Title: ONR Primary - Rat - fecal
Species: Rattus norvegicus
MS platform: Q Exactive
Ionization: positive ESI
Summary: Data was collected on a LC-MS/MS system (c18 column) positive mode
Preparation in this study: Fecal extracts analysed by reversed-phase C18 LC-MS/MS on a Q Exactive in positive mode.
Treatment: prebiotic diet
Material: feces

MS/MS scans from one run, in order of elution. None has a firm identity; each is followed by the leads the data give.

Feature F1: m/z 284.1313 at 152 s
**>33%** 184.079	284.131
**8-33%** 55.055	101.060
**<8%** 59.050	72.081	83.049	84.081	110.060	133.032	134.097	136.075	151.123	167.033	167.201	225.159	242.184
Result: Candidate ion formulas, none certain: C14H22NO3S+, score 0.86. If right, neutral C14H21NO3S, [M+H]+. If C14H22NO3S+: fragment formulas: 184.079 C9H14NOS+, 110.060 C6H8NO+, 101.060 C5H9O2+, 83.049 C5H7O+, 55.055 C4H7+.

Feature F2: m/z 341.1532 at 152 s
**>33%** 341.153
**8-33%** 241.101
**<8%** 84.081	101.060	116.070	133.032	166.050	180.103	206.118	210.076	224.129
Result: Candidate ion formulas, none certain: C16H25N2O4S+, score 0.27. Small ions: 116.070 C5H10NO2+, 101.060 C5H9O2+, 84.081 C5H10N+. Often a marker: 84.081 (lysine or pipecolate immonium); isomers are possible.

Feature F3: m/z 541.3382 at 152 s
**>33%** 112.112 [C7H14N+]	191.070 [C11H11O3+]	541.339 [precursor]
**8-33%** 84.081 [C5H10N+]	129.138 [C7H17N2+]	151.075 [C9H11O2+]	206.116	248.128 [C14H18NO3+]	377.255 [C20H33N4O3+]
**<8%** 63.044	77.933	98.096 [C6H12N+]	100.076	148.076	155.118 [C8H15N2O+]	192.074	207.120	303.169 [C17H23N2O3+]	319.203 [C18H27N2O3+]	337.116	362.246	395.201
Result: C30H45N4O5+; most likely C30H44N4O5 as [M+H]+. No structure assigned. (p = 0.90)

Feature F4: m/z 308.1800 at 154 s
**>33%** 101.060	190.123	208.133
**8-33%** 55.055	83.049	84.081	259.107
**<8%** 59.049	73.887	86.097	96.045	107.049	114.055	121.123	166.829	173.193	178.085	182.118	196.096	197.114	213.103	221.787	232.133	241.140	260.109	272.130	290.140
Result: Small ions: 114.055 C5H8NO2+, 101.060 C5H9O2+, 84.081 C5H10N+, 83.049 C5H7O+, 55.055 C4H7+.

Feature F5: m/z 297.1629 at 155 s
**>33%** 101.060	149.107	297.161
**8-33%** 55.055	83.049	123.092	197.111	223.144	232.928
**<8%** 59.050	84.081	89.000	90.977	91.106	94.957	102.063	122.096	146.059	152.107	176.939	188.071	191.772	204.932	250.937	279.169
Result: Candidate ion formulas, none certain: C15H25N2O2S+, score 0.53. If right, neutral C15H24N2O2S, [M+H]+. If C15H25N2O2S+: assigned ions: 223.144 C12H19N2O2+, 197.111 C10H17N2S+, 152.107 C9H14NO+, 149.107 C9H13N2+, 123.092 C7H11N2+, 101.060 C5H9O2+, 84.081 C5H10N+, 83.049 C5H7O+, 59.050 C3H7O+, 55.055 C4H7+.

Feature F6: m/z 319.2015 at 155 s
**>33%** 319.201 [precursor]
**8-33%** 233.128 [C13H17N2O2+ (loss of C5H10O)]
**<8%** 70.066 [C4H8N+]	133.076 [C8H9N2+]	149.060 [C9H9O2+]	173.097 [C12H13O+]	189.951	190.777	219.113 [C12H15N2O2+]	219.149 [C13H19N2O+]
Result: Tentative composition C18H27N2O3+. A better scan would help confirm this. (p = 0.71)

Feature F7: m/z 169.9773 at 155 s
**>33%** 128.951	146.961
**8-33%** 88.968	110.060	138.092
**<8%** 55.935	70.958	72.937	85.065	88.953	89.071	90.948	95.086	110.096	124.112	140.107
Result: Probably not a sample metabolite as such: iron adduct ion, FeC4H6N2O2+. (p = 0.91)

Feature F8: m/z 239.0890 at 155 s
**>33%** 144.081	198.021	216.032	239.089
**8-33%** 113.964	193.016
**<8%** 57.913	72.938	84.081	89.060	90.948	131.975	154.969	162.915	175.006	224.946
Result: Tentative composition C10H16NaO5+. This ion alone may not settle the call. Some main peaks are unassigned, so the spectrum may be mixed.

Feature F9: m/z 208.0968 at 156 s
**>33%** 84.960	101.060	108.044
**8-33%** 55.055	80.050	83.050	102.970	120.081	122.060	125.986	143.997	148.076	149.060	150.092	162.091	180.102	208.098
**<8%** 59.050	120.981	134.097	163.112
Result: Probably not a sample metabolite as such: calcium adduct ion, CaC5H18N3O3+. (p = 0.67)

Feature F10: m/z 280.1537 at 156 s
**>33%** 280.154 [precursor]
**8-33%** 70.066 [C4H8N+]	84.081 [C5H10N+]	120.080 [C8H10N+]	203.107 [C13H15O2+ (loss of C2H7NO2)]	209.080 [C11H13O4+ (loss of C4H9N)]	215.107 [C14H15O2+ (loss of CH7NO2)]
**<8%** 64.931	64.961	111.910
Result: Ion formula C15H22NO4+; adduct and structure open. A better scan would help confirm this. (p = 0.96)

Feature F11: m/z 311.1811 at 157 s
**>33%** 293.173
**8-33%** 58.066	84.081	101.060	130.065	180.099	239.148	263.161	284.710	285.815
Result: Small ions: 101.060 C5H9O2+, 84.081 C5H10N+, 58.066 C3H8N+. Often a marker: 84.081 (lysine or pipecolate immonium); isomers are possible.

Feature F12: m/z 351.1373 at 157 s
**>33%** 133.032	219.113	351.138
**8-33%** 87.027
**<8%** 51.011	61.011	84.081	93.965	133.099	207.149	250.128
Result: Candidate ion formulas, none certain: C17H23N2O4S+, score 0.79. If right, neutral C17H22N2O4S, [M+H]+. If C17H23N2O4S+: peaks explained: 219.113 C12H15N2O2+, 133.032 C5H9O2S+, 87.027 C4H7S+.

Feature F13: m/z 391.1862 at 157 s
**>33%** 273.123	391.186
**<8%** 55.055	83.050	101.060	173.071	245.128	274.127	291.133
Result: Candidate ion formulas, none certain: C20H27N2O6+, score 0.83. If right, neutral C20H26N2O6, [M+H]+. If C20H27N2O6+: main product ions: 291.133 C15H19N2O4+, 273.123 C15H17N2O3+, 245.128 C14H17N2O2+, 173.071 C10H9N2O+, 101.060 C5H9O2+, 55.055 C4H7+.

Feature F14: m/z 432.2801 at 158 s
**>33%** 89.060 [C4H9O2+]	133.086 [C6H13O3+]
**8-33%** 177.112 [C8H17O4+]	415.254 [C18H39O10+ (loss of NH3)]
**<8%** 70.066	87.044 [C4H7O2+]	288.692	293.818	347.211
Result: [M+NH4]+ of C18H38O10, probably Nonaethylene glycol, OCCOCCOCCOCCOCCOCCOCCOCCOCCO. Likely class: Organooxygen compounds. (p = 0.87).
Ranked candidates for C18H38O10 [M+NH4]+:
87% Nonaethylene glycol, OCCOCCOCCOCCOCCOCCOCCOCCOCCO
13% none of these

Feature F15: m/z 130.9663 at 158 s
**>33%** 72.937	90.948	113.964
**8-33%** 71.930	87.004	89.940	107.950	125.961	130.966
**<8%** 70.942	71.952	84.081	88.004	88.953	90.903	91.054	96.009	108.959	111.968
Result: Reads as inorganic or metal-containing ion. (p = 0.80)

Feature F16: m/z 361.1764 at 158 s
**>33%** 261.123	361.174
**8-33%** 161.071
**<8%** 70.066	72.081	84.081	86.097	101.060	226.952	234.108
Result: Candidate ion formulas, none certain: C19H25N2O5+, score 0.36. Small ions: 84.081 C5H10N+, 70.066 C4H8N+.
